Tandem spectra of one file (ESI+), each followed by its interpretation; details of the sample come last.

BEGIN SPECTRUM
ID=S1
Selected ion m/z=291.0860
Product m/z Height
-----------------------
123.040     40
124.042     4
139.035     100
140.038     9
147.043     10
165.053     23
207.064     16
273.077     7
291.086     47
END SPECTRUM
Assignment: The ion is C15H15O6+. A better scan would help confirm this. Much of the strong signal is not assigned to this ion. RT = 2.1 min

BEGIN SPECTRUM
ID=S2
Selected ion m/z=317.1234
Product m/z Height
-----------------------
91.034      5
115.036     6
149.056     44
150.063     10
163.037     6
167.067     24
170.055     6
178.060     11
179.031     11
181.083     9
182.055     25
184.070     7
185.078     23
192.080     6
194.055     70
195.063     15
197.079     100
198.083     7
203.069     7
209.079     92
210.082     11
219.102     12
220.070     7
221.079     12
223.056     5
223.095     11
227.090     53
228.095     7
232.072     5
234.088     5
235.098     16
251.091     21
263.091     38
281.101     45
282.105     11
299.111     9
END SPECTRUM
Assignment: Likely formula C14H20O8 ([M+H]+, ion C14H21O8+). (p = 0.88). RT = 2.3 min

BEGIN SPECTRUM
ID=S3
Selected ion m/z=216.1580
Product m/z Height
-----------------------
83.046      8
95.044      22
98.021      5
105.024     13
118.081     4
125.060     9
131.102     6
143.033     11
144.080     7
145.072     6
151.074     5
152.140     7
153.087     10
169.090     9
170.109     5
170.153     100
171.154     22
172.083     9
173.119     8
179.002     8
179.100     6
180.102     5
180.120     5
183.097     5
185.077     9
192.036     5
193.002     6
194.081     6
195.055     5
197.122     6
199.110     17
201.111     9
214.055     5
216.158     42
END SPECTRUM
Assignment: Ion formula probably C11H22NO3+. (p = 0.59). RT = 2.2 min

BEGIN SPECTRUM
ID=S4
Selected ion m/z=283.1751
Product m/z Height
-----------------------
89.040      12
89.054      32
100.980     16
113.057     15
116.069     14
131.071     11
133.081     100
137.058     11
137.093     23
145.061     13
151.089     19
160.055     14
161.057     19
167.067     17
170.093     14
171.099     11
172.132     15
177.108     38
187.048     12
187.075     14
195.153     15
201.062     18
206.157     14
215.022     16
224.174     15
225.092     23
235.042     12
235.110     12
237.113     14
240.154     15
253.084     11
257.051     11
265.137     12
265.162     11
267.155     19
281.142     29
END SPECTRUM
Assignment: Ion formula probably C12H27O7+. A better scan would help confirm this. RT = 2.2 min

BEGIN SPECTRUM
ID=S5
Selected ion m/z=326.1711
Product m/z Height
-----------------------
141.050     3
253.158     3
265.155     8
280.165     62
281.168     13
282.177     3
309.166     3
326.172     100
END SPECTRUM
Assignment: Likely formula C15H23N3O5 ([M+H]+, ion C15H24N3O5+). Class: Carboxylic acids and derivatives. (p = 0.75). RT = 2.2 min.
Possible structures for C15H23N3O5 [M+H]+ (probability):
  O=C(O)CCCCCCCC(=O)NC(Cc1cnc[nH]1)C(=O)O (in silico): 0.20
  not listed: 0.80

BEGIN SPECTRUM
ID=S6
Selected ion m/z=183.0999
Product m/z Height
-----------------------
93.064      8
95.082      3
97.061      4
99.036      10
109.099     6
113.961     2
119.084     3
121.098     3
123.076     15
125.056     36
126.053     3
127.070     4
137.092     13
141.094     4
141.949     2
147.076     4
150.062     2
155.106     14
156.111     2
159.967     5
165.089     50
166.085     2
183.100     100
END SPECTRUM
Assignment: Ion formula probably C10H15O3+. RT = 2.1 min

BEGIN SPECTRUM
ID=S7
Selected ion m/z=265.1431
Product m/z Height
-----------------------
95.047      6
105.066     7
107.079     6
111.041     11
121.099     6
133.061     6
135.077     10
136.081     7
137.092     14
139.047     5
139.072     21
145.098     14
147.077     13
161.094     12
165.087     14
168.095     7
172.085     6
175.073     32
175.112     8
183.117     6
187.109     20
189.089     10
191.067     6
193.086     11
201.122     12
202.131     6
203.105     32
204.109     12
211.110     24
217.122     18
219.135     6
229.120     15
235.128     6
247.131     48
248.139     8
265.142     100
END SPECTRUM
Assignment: The ion is C15H21O4+. RT = 2.2 min

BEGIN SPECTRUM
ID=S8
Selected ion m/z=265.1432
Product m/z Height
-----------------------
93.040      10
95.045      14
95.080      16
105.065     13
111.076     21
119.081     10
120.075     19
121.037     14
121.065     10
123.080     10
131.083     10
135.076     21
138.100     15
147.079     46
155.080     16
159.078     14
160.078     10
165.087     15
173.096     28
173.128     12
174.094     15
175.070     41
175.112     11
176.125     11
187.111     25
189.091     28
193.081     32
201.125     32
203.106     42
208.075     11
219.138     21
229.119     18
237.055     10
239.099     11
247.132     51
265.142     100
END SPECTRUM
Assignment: The ion is C15H21O4+. RT = 2.1 min

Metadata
Sample origin: Homo sapiens
Mass spectrometer: maXis
Study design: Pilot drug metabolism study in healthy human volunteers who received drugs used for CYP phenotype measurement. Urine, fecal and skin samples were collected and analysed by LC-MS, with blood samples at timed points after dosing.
Clinical group: healthy
Material: skin
Title: DrugMetabolism
